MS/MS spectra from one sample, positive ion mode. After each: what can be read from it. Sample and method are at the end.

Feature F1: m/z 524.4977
264.268	999	C18H34N+
265.272	187
282.278	145	C18H36NO+
252.271	98
ID: Likely the lipid Cer 33:1;O2 (C33H65NO3, [M+H]+). (p = 0.73). Observed at 14.4 min.

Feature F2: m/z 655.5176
308.255	999	C19H34NO2+
280.265	836	C18H34NO+
145.059	761	C5H9N2O3+
251.235	753	C17H31O+
395.289	469	C22H39N2O4+
233.227	430	C17H29+
326.269	383	C19H36NO3+
413.302	383	C22H41N2O5+
106.049	264	C3H8NO3+
163.075	194	C10H11O2+
ID: [M+H]+ of C37H70N2O7; a weak lead is CC(C)CCCCCCCCCCCC(=O)OC(CCCCCCCCCCCC(C)C)CC(=O)NCC(=O)NC(CO)C(=O)O or something close to it. Class: Carboxylic acids and derivatives. (p = 0.52). Observed at 14.1 min.
Chance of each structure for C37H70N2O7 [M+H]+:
- CC(C)CCCCCCCCCCCC(=O)OC(CCCCCCCCCCCC(C)C)CC(=O)NCC(=O)NC(CO)C(=O)O, p=0.49
- NAGlySer 15:0/17:0, CCCCCCCCCCCCCCC(=O)OC(CCCCCCCC)CCCCCCCC(=O)NCC(=O)NC(CO)C(=O)O, p=0.05
- none of these, p=0.46

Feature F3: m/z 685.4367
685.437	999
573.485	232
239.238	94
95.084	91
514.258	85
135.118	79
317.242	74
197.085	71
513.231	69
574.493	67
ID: Best ion formula, uncertain: C42H63NaO4P+. Another ion of the same compound would help confirm this. Observed at 13.6 min.

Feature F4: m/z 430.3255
120.079	999	C8H10N+
166.086	290	C9H12NO2+
121.082	174
121.101	84	C9H13+
135.117	56	C10H15+
ID: A weak lead: FA 18:1 amide of phenylalanine, C27H43NO3, [M+H]+. (p = 0.52). Observed at 10.1 min.

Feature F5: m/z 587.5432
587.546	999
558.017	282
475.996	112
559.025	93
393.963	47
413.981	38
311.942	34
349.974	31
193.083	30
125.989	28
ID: Best ion formula, uncertain: C36H72N2NaO2+. Another ion of the same compound would help confirm this. Observed at 14.1 min.

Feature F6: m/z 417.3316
161.132	999	C12H17+
273.219	917	C19H29O+
137.057	696	C8H9O2+
255.208	615	C19H27+
177.090	450	C11H13O2+
136.039	355
147.116	217	C11H15+
191.104	208	C12H15O2+
159.116	176	C12H15+
274.225	155
ID: [M+H]+ of C27H44O3; probably Tigogenin, CC1CCC2(OC1)OC1CC3C4CCC5CC(O)CCC5(C)C4CCC3(C)C1C2C or a near isomer. (p = 0.72). Observed at 10.1 min.
Chance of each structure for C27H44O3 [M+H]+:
- Tigogenin, CC1CCC2(OC1)OC1CC3C4CCC5CC(O)CCC5(C)C4CCC3(C)C1C2C, p=0.22
- CC1CCC2(OC1)OC1CC3C4CCC5CCC(O)CC5(C)C4CCC3(C)C1C2C, p=0.17
- CC1=C(CCC(C)CO)OC2CC3C4CCC5CC(O)CCC5(C)C4CCC3(C)C12, p=0.10
- CC1CCC2(OC1)OC1CC3C4CCC5CCCCC5(C)C4CC(O)C3(C)C1C2C, p=0.07
- CC1COC2(CC3C(CC4C5CCC6CC(O)CCC6(C)C5CCC34C)O2)C(C)C1, p=0.06
- none of these, p=0.38

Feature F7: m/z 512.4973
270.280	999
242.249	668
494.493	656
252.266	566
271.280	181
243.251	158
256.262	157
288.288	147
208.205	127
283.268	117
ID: A weak lead: Cer 32:1;O2, C32H63NO3, [M+H]+. What was isolated is the M+2 isotope of that ion. (p = 0.54). Observed at 14.1 min.

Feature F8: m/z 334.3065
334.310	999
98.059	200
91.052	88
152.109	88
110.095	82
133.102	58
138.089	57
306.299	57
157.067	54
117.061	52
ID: Best ion formula, uncertain: C20H41NNaO+. Another ion of the same compound would help confirm this. Observed at 11.7 min.

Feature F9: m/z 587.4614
587.463	999	C37H63O5+ precursor
558.018	702
309.241	404	C19H33O3+
173.132	314	C13H17+
261.221	309	C18H29O+
149.131	297	C11H17+
147.115	284	C11H15+
569.454	263	C37H61O4+
109.102	233	C8H13+
335.258	229	C21H35O3+
ID: Best ion formula, uncertain: C37H63O5+. A better scan would help confirm this. (p = 0.86). Observed at 12.6 min.

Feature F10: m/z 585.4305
109.100	999	C8H13+
145.100	558	C11H13+
558.015	550
147.116	498	C11H15+
175.146	474	C13H19+
133.099	451	C10H13+
157.101	409	C12H13+
159.114	373
171.114	365	C13H15+
173.130	363	C13H17+
ID: Likely formula C40H56O3 ([M+H]+, ion C40H57O3+). Class: Prenol lipids. (p = 0.79). Observed at 10.6 min.
Chance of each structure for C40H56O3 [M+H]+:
- Antheraxanthin, CC(C=CC=C(C)C=CC1=C(C)CC(O)CC1(C)C)=CC=CC=C(C)C=CC=C(C)C=CC12OC1(C)CC(O)CC2(C)C, p=0.24
- capsanthin, CC(C=CC=C(C)C=CC(=O)C1(C)CC(O)CC1(C)C)=CC=CC=C(C)C=CC=C(C)C=CC1=C(C)CC(O)CC1(C)C, p=0.21
- CC(=O)CCCC(C)(C)C(=O)C=CC(C)=CC=CC(C)=CC=CC=C(C)C=CC=C(C)C=CC12OC1(C)CCCC2(C)C, p=0.04
- none of these, p=0.51

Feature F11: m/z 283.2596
107.083	999	C8H11+
121.099	844	C9H13+
135.115	820	C10H15+
93.069	663	C7H9+
109.100	544	C8H13+
97.063	491	C6H9O+
95.084	453	C7H11+
149.131	421	C11H17+
111.080	395	C7H11O+
91.053	385	C7H7+
ID: Likely formula C18H34O2 ([M+H]+, ion C18H35O2+). (p = 0.86). Observed at 10.2 min.

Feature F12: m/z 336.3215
336.325	999	C22H42NO+ precursor
98.057	141
280.264	83	C18H34NO+
154.123	72	C9H16NO+
196.171	59	C12H22NO+
168.137	50	C10H18NO+
109.103	42
182.156	39
212.236	37	C14H30N+
210.185	34	C13H24NO+
ID: Best ion formula, uncertain: C22H42NO+. (p = 0.66). Observed at 11.4 min.

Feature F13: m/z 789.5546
789.563	999	C48H78NaO7+ precursor
415.284	54
397.270	45
358.287	20
357.277	19
398.271	16
416.284	11
433.290	11
337.266	8	C19H38NaO3+
219.168	7
ID: [M+Na]+ of C48H78O7; probably CC(CCC(=O)O)C1CCC2C3C(O)CC4CC(OC(=O)CCC(C)C5CCC6C7CCC8CC(O)CCC8(C)C7CC(O)C56C)CCC4(C)C3CCC12C or a near isomer. Class: Steroids and steroid derivatives. (p = 0.79). Observed at 11.5 min.
Chance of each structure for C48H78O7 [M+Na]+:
- CC(CCC(=O)O)C1CCC2C3C(O)CC4CC(OC(=O)CCC(C)C5CCC6C7CCC8CC(O)CCC8(C)C7CC(O)C56C)CCC4(C)C3CCC12C, p=0.17
- CC(CCC(=O)OC1CCC2(C)C(CCC3C2CC(O)C2(C)C(C(C)CCC(=O)O)CCC32)C1)C1CCC2C3CCC4CC(O)CCC4(C)C3CC(O)C12C, p=0.10
- CC(CCC(=O)OC1CCC2(C)C(C1)CC(O)C1C2CCC2(C)C(C(C)CCC(=O)O)CCC12)C1CCC2C3C(O)CC4CC(O)CCC4(C)C3CCC12C, p=0.07
- CC(CCC(=O)OC1CC2CC(O)CCC2(C)C2CCC3(C)C(C(C)CCC(=O)O)CCC3C12)C1CCC2C3C(O)CC4CC(O)CCC4(C)C3CCC12C, p=0.04
- CC(CCC(=O)OC1CCC2(C)C(CCC3C2CC(O)C2(C)C(C(C)CCC(=O)O)CCC32)C1)C1CCC2C3C(O)CC4CC(O)CCC4(C)C3CCC12C, p=0.03
- none of these, p=0.59

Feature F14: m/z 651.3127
559.269	999	C35H35N4O3+
619.289	610	C37H39N4O5+
560.272	429
587.267	352	C36H35N4O4+
651.316	288	C38H43N4O6+ precursor
620.298	260
559.216	182	C35H31N2O5+
588.270	159
561.280	93	C35H37N4O3+
577.287	82
ID: Likely formula C38H42N4O6 ([M+H]+, ion C38H43N4O6+). A better scan would help confirm this. (p = 0.79). Observed at 12.0 min.

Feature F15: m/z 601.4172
221.153	999	C14H21O2+
165.089	574	C10H13O2+
203.141	388	C14H19O+
222.153	178
145.099	174	C11H13+
181.122	174	C11H17O2+
340.238	161
427.279	159	C27H39O4+
440.292	155
352.239	151
ID: Best ion formula, uncertain: C40H57O4+. (p = 0.79). Observed at 10.5 min.

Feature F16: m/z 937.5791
335.256	999	C21H35O3+
261.217	288	C18H29O+
336.262	224
259.203	130	C18H27O+
337.273	128	C21H37O3+
479.307	123
333.241	115	C21H33O3+
613.484	113	C39H65O5+
147.113	90
95.079	89
ID: Best ion formula, uncertain: C51H86O13P+. Another ion of the same compound would help confirm this. (p = 0.68). Observed at 11.6 min.

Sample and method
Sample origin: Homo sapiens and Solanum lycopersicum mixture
Acquired on: maXis
Study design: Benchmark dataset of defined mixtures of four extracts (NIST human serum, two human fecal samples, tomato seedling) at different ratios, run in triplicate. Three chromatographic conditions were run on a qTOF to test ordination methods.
Sample metadata: serum percent: 20; extract: 70/30 methanol/water, SPE Oasis HLB; material: mixture of human serum (NIST SRM 1950), human fecal extracts and tomato seedling extract
Data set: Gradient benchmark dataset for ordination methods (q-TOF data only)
